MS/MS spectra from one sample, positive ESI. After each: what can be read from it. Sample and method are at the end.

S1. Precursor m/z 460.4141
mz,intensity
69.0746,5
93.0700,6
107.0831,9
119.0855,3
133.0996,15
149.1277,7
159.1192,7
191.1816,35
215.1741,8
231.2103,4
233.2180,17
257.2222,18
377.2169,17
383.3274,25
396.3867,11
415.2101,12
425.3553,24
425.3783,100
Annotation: Composition C30H54NO2+; not identified further. tR 273 s.

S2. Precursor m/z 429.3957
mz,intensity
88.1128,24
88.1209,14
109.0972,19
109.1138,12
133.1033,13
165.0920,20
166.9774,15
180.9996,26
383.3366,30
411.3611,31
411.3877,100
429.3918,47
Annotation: Best ion formula, uncertain: C26H53O4+. This scan alone may not settle the call. tR 271 s.

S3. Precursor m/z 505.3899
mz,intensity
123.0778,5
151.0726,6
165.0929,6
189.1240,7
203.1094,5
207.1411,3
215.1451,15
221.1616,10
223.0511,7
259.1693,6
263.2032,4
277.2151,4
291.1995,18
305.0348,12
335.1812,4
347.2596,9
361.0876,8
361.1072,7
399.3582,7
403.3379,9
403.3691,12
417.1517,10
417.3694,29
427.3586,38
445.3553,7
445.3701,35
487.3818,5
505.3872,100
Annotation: Precursor loses H2O to 487.3818, C2H4O2 to 445.3701. tR 272 s.

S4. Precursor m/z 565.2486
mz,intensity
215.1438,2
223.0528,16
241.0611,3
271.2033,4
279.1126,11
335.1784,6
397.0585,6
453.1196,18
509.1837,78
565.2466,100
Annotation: Best ion formula, uncertain: C29H43O7P2+. tR 276 s.
Peak formulas, by exact mass: 565.2466 C29H43O7P2+ precursor; 509.1837 C25H35O7P2+ (C4H8 lost); 397.0585 C17H19O7P2+; 279.1126 C8H25O6P2+; 223.0528 C11H12O3P+

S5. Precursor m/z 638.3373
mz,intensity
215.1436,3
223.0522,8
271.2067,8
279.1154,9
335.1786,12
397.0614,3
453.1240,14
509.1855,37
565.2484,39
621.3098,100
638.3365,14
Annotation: Best ion formula, uncertain: C33H54NO7P2+. tR 279 s.
Peak formulas, by exact mass: 638.3365 C33H54NO7P2+ precursor; 621.3098 C33H51O7P2+ (NH3 lost); 565.2484 C29H43O7P2+ (C4H11N lost); 509.1855 C25H35O7P2+; 453.1240 C21H27O7P2+; 271.2067 C19H27O+; 223.0522 C11H12O3P+
Possible structures for C33H50O7P2 [M+NH4]+ (probability): CC(C)(C)c1ccc(OP2OCC3(CO2)COP(=O)(Oc2ccc(C(C)(C)C)cc2C(C)(C)C)OC3)c(C(C)(C)C)c1: 0.37; other: 0.63

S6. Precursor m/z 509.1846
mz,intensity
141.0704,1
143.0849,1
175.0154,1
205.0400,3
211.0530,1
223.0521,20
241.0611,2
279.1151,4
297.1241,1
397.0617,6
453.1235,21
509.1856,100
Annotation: Reads as metal adduct ion. tR 278 s.

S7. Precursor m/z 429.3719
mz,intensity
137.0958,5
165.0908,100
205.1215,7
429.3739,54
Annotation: Likely formula C29H48O2 ([M+H]+, ion C29H49O2+). tR 290 s.
Peak formulas, by exact mass: 429.3739 C29H49O2+ precursor; 205.1215 C13H17O2+; 165.0908 C10H13O2+; 137.0958 C9H13O+
Possible structures for C29H48O2 [M+H]+ (probability): Cc1c(C)c2c(c(C)c1O)CCC(C)(C=CCC(C)CCCC(C)CCCC(C)C)O2: 0.19; Cc1c(C)c2c(c(C)c1O)CCC(C)(CCCC(C)CCCC(C)CCC1CC1C)O2: 0.05; C=C(C)C(CCC(C)CCCC(C)C)CCC1(C)CCc2c(C)c(O)c(C)c(C)c2O1: 0.04; CCCCCCCCCCCCCC=CCC1(C)CCc2c(C)c(O)c(C)c(C)c2O1: 0.03; other: 0.69

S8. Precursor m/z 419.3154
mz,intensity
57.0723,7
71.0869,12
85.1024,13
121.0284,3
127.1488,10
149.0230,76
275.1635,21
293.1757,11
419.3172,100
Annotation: Likely Diisononyl phthalate, CC(C)CCCCCCOC(=O)c1ccccc1C(=O)OCCCCCCC(C)C or a close isomer (C26H42O4, [M+H]+). Likely class: Benzene and substituted derivatives. tR 286 s.
Peak formulas, by exact mass: 419.3172 C26H43O4+ precursor; 293.1757 C17H25O4+; 275.1635 C17H23O3+; 149.0230 C8H5O3+; 127.1488 C9H19+
Possible structures for C26H42O4 [M+H]+ (probability): Diisononyl phthalate, CC(C)CCCCCCOC(=O)c1ccccc1C(=O)OCCCCCCC(C)C: 0.76; Bis(3,5,5-trimethylhexyl) phthalate, CC(CCOC(=O)c1ccccc1C(=O)OCCC(C)CC(C)(C)C)CC(C)(C)C: 0.08; other: 0.16

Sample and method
Species: Homo sapiens
Dose: 1 uM
Time: 7 days
Material: white adipose tissue
Method: positive ion mode
Title: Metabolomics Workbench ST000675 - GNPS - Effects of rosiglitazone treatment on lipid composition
